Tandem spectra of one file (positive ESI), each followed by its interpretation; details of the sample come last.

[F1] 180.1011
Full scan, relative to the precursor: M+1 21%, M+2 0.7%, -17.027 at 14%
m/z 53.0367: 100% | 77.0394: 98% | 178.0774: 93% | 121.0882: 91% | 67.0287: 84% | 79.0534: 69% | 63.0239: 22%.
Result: Composition C10H14NO2+; not identified further. Elutes at 585 s. Collision energy 20.

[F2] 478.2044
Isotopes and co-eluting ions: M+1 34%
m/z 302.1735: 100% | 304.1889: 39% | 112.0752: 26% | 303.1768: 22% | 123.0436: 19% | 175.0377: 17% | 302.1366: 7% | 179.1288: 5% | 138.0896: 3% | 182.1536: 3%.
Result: Tentative composition C24H32NO9+. Elutes at 586 s. Collision energy 20.
Annotated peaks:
  304.1889 C18H26NO3+
  302.1735 C18H24NO3+
  302.1366 C17H20NO4+
  175.0377 C10H7O3+
  123.0436 C7H7O2+
  112.0752 C6H10NO+

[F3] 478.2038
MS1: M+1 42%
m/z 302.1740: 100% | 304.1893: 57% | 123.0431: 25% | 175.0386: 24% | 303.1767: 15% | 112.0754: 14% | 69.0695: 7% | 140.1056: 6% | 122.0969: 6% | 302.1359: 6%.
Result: Tentative composition C24H32NO9+. Elutes at 585 s. Collision energy 20.
Annotated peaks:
  304.1893 C18H26NO3+
  302.1740 C18H24NO3+
  175.0386 C10H7O3+
  140.1056 C8H14NO+
  123.0431 C7H7O2+
  122.0969 C8H12N+
  112.0754 C6H10NO+
  69.0695 C5H9+

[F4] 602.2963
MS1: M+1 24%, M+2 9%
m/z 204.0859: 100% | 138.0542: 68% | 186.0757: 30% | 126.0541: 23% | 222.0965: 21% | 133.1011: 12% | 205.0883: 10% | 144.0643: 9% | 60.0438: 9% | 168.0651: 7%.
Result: Tentative composition C29H48NO10S+. Elutes at 586 s. Collision energy 20.
Annotated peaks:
  222.0965 C8H16NO6+
  204.0859 C8H14NO5+
  186.0757 C8H12NO4+
  168.0651 C8H10NO3+
  144.0643 C6H10NO3+
  138.0542 C7H8NO2+
  133.1011 C10H13+
  126.0541 C6H8NO2+
  60.0438 C2H6NO+

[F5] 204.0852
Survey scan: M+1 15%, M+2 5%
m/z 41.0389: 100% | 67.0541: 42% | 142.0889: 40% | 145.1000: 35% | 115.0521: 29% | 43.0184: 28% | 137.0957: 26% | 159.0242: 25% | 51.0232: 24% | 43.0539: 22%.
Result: Fragments with one fitting formula: 137.0957 C9H13O+, 67.0541 C5H7+, 51.0232 C4H3+, 43.0539 C3H7+, 41.0389 C3H5+. Elutes at 584 s. Collision energy 20.

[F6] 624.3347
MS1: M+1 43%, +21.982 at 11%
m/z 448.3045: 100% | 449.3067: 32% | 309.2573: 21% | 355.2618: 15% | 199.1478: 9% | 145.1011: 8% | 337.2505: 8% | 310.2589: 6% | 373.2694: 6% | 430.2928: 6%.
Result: C32H50NO11+; most likely C32H49NO11 as [M+H]+. No structure assigned. Class: Steroids and steroid derivatives. Elutes at 587 s. Collision energy 20.
Annotated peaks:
  448.3045 C26H42NO5+
  430.2928 C26H40NO4+
  355.2618 C24H35O2+
  337.2505 C24H33O+
  309.2573 C23H33+
  199.1478 C15H19+
  145.1011 C11H13+
Possible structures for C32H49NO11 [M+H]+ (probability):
  CC(CCC(=O)NCC(=O)O)C1CCC2C3CCC4CC(OC(=O)C(O)C(O)C(O)C(O)C=O)CCC4(C)C3CC(=O)C12C (in silico) 12%
  CC(CCC(=O)NCC(=O)O)C1CCC2C3CCC4CC(OC5OC(C(=O)O)C(O)C(O)C5O)CCC4(C)C3CC(=O)C12C (in silico) 3%
  other 85%

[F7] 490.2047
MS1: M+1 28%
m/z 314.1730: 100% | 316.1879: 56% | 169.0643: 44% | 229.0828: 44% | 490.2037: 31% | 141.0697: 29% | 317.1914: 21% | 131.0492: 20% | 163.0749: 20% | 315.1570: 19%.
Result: Precursor loses C6H8O6 to 314.1730. Fragments with one fitting formula: 141.0697 C11H9+. Elutes at 586 s. Collision energy 20.

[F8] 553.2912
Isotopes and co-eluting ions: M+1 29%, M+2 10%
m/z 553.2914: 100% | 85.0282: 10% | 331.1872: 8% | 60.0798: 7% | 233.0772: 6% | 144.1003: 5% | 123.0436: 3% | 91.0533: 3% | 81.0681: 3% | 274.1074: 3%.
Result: Fragments with one fitting formula: 123.0436 C7H7O2+, 91.0533 C7H7+, 85.0282 C4H5O2+. Commonly read as 91.0533 (benzyl or tropylium), 85.0282 (the acylcarnitine marker), though other structures fit. Elutes at 586 s. Collision energy 20.

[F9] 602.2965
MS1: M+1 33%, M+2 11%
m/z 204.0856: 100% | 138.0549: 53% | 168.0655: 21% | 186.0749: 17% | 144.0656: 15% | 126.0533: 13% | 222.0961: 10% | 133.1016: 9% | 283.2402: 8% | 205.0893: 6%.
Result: Tentative composition C29H48NO10S+. Elutes at 587 s. Collision energy 20.
Annotated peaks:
  283.2402 C21H31+
  222.0961 C8H16NO6+
  204.0856 C8H14NO5+
  186.0749 C8H12NO4+
  168.0655 C8H10NO3+
  144.0656 C6H10NO3+
  138.0549 C7H8NO2+
  133.1016 C10H13+

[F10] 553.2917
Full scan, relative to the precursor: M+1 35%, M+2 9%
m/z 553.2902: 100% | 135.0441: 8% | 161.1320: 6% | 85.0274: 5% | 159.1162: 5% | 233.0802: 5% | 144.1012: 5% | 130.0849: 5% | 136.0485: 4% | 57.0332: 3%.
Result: Fragments with one fitting formula: 161.1320 C12H17+, 159.1162 C12H15+, 144.1012 C7H14NO2+, 57.0332 C3H5O+. Elutes at 585 s. Collision energy 20.

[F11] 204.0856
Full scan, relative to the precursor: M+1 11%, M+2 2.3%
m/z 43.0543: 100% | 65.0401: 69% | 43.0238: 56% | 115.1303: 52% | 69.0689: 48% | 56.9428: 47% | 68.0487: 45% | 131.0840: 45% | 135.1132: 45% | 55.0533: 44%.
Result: Fragments with one fitting formula: 68.0487 C4H6N+, 43.0543 C3H7+. Elutes at 585 s. Collision energy 20.

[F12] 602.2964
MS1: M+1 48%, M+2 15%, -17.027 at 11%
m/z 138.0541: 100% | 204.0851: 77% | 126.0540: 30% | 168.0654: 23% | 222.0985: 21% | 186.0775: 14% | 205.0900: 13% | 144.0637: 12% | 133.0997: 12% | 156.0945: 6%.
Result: Fragments with one fitting formula: 168.0654 C8H10NO3+, 138.0541 C7H8NO2+. Elutes at 585 s. Collision energy 20.

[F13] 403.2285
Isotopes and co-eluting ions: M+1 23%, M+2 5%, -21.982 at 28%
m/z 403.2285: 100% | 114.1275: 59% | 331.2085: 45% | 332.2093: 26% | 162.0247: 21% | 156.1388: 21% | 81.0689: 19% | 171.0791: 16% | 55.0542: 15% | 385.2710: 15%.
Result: Fragments with one fitting formula: 114.1275 C7H16N+, 81.0689 C6H9+, 55.0542 C4H7+. Elutes at 585 s. Collision energy 20.

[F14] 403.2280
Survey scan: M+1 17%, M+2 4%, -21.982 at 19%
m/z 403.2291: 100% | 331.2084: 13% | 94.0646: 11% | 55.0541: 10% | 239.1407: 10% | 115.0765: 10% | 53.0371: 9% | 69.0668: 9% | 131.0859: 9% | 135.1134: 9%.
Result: Fragments with one fitting formula: 94.0646 C6H8N+, 55.0541 C4H7+. Elutes at 585 s. Collision energy 20.

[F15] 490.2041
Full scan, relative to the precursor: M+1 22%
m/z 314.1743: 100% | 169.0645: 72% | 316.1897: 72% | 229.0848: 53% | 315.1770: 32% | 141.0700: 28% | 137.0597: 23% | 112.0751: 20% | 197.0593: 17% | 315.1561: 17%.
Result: Precursor loses C6H8O6 to 314.1743. Fragments with one fitting formula: 137.0597 C8H9O2+, 112.0751 C6H10NO+. Elutes at 586 s. Collision energy 20.

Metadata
Source: Homo sapiens
Mass spectrometer: Bruker TIMS tof MS
Extract: FASP residue (concentrate)
Material: urine
Run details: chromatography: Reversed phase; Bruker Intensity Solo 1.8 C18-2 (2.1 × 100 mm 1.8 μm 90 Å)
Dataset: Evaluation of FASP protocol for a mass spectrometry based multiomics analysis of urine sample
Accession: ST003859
